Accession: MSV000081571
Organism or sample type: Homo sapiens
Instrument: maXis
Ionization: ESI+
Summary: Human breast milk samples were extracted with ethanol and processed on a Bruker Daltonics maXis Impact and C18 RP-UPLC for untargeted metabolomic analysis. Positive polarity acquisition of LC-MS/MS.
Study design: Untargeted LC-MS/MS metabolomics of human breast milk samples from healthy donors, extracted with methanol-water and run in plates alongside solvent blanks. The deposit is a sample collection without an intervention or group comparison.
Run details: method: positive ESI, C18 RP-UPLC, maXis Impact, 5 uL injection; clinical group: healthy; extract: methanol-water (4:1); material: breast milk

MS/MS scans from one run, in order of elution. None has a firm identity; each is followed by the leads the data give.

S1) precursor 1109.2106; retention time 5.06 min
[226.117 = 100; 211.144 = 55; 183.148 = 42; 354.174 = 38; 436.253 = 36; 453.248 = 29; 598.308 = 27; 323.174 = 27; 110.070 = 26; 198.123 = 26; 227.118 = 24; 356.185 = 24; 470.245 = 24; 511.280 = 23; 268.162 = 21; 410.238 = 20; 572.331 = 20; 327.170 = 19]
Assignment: No annotation.

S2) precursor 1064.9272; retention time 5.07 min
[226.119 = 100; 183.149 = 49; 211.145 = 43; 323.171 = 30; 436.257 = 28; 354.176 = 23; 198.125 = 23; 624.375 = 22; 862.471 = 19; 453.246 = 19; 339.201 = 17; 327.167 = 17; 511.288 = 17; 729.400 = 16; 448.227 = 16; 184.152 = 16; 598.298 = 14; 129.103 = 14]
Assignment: Low-mass fragments fit 129.103 C6H13N2O+.

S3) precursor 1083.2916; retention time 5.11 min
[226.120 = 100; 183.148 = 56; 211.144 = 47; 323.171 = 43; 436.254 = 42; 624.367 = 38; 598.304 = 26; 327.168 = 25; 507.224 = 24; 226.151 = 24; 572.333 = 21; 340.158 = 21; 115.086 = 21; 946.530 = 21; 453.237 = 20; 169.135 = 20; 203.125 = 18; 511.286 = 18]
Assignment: Low-mass fragments fit 115.086 C5H11N2O+.
